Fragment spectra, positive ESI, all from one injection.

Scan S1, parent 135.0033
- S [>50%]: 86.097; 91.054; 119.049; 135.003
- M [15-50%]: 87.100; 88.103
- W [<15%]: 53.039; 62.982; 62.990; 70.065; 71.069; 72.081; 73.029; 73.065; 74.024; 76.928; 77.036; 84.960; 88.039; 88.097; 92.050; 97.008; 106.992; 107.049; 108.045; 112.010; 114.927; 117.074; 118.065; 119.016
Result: Formula: undetermined. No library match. RT 0.4 min.

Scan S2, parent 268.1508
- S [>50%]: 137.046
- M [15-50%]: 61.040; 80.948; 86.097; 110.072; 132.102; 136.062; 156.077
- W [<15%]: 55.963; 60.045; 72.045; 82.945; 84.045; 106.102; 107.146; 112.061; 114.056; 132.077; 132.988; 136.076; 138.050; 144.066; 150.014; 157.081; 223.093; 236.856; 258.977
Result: Fragments with one fitting formula: 137.046 C5H5N4O+, 136.062 C5H6N5+, 132.102 C6H14NO2+, 114.056 C5H8NO2+, 86.097 C5H12N+. Often a marker: 136.062 (protonated adenine), 86.097 (leucine or isoleucine immonium); isomers are possible. Formula: undetermined. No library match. RT 0.3 min.

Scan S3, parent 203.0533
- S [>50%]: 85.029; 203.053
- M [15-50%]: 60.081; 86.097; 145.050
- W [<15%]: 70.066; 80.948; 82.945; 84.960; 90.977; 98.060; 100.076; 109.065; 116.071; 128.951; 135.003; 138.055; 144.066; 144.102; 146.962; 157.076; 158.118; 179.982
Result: Fragments with one fitting formula: 85.029 C4H5O2+. Often a marker: 85.029 (the acylcarnitine marker); isomers are possible. Formula: undetermined. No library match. RT 0.4 min.

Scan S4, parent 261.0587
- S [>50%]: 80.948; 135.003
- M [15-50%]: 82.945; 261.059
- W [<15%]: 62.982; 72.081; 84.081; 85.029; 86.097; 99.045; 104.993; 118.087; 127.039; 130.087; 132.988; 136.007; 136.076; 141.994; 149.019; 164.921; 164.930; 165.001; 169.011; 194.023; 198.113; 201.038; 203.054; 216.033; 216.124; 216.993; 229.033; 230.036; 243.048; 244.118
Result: Tentative composition C8H14NaO8+. Some main peaks are unassigned, so the spectrum may be mixed. RT 0.3 min.

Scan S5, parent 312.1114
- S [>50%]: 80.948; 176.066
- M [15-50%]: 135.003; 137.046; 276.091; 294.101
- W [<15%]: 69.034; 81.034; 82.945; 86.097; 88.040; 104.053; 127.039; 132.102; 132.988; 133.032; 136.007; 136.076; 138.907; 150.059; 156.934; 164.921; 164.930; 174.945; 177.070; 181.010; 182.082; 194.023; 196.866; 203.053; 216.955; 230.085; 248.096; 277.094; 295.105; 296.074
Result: Tentative composition C11H22NO7S+. RT 0.4 min.

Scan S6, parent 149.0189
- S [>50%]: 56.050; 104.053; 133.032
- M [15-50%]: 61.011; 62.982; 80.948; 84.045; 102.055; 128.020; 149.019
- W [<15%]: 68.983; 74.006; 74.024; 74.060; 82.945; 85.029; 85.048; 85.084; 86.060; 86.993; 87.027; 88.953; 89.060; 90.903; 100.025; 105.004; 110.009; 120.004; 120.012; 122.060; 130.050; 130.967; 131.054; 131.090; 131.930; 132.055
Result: Fragments with one fitting formula: 74.024 C2H4NO2+. Formula: undetermined. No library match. RT 0.4 min.

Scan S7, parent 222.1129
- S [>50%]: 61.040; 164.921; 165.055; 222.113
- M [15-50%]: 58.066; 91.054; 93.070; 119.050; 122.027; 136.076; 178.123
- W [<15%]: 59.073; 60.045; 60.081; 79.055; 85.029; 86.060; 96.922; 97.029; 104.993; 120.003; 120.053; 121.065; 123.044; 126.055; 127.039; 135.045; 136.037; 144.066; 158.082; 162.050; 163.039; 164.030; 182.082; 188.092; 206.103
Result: Composition C12H16NO3+; not identified further. RT 0.3 min.
Peak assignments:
- 58.066: C3H8N+
- 60.045: C2H6NO+
- 60.081: C3H10N+
- 79.055: C6H7+
- 85.029: C4H5O2+
- 86.060: C4H8NO+
- 91.054: C7H7+
- 93.070: C7H9+
- 97.029: C5H5O2+
- 119.050: C8H7O+
- 121.065: C8H9O+
- 135.045: C8H7O2+ (loss of C4H9NO)
- 136.076: C8H10NO+ (loss of C4H6O2)
- 144.066: C6H10NO3+ (loss of C6H6)
- 163.039: C9H7O3+ (loss of C3H9N)
- 165.055: C9H9O3+ (loss of C3H7N)
- 178.123: C11H16NO+ (loss of CO2)
- 182.082: C9H12NO3+ (loss of C3H4)
- 222.113: precursor

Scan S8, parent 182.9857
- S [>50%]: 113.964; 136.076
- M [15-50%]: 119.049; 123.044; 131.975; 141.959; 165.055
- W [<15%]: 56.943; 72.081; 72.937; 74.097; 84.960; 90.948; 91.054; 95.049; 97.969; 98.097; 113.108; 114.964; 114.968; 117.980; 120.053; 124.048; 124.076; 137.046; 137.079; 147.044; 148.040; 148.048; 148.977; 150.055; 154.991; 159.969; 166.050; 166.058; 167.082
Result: Probably not a sample metabolite as such: iron adduct ion, FeC5H7N2O2+. RT 0.4 min.

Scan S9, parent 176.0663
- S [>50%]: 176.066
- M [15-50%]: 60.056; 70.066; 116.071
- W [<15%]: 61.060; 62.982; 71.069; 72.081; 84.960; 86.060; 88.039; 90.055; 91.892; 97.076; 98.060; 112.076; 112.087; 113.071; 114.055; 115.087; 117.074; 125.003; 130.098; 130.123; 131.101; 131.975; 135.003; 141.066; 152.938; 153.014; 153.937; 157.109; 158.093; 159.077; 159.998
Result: Tentative composition C5H10N3O4+. Possibly formed in the source. RT 0.4 min.
Peak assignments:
- 70.066: C4H8N+
- 72.081: C4H10N+
- 176.066: precursor

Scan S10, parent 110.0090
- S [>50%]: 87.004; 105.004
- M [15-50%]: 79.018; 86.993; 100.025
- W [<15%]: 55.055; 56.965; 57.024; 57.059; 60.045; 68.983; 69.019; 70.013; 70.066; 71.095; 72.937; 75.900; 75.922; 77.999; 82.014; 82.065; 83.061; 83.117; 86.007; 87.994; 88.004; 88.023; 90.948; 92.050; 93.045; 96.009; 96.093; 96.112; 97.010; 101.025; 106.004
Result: Probably not a sample metabolite as such: magnesium adduct ion, MgC3H4NO2+. RT 0.4 min.

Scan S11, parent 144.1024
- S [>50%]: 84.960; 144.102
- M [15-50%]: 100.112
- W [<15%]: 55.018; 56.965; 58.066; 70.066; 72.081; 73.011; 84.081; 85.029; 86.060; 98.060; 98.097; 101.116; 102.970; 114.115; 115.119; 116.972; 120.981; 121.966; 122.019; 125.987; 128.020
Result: Tentative composition C7H14NO2+. Some main peaks are unassigned, so the spectrum may be mixed. RT 0.4 min.

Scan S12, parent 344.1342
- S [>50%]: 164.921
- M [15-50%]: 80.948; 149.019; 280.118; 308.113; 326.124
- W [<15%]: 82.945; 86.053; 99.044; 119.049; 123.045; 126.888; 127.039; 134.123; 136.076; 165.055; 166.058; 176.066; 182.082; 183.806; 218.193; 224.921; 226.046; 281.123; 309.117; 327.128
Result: Composition C15H22NO8+; not identified further. Some main peaks are unassigned, so the spectrum may be mixed. RT 0.4 min.

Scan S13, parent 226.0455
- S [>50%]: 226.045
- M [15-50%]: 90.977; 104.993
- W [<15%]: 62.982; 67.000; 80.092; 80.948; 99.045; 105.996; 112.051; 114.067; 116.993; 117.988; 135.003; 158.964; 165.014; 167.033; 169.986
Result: Reads as inorganic or metal-containing ion. RT 0.4 min.

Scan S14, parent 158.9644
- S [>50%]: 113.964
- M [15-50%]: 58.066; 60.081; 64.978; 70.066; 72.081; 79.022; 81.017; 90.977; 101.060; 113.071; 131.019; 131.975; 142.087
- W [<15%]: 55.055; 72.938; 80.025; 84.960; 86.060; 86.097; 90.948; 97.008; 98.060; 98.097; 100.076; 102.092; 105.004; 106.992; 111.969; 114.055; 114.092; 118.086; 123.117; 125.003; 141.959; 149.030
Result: Reads as inorganic or metal-containing ion. This scan alone may not settle the call. RT 0.3 min.

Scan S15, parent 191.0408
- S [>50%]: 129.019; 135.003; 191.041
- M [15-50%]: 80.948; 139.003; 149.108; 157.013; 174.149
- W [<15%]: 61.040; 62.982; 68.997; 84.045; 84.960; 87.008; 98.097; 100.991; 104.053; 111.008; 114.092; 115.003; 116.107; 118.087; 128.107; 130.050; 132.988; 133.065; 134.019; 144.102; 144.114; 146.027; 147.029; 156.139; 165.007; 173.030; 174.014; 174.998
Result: Precursor loses H2O to 173.030. Fragments with one fitting formula: 129.019 C5H5O4+. Formula: undetermined. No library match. RT 0.3 min.

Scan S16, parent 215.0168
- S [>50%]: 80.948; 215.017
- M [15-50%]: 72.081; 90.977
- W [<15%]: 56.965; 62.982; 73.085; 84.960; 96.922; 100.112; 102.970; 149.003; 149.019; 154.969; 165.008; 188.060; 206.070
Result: Reads as inorganic or metal-containing ion. RT 0.3 min.

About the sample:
Sample origin: Homo sapiens
Instrument: Q Exactive
Sample: material: serum
Data set: U19 T1000 Serum Untargeted Metabolomics
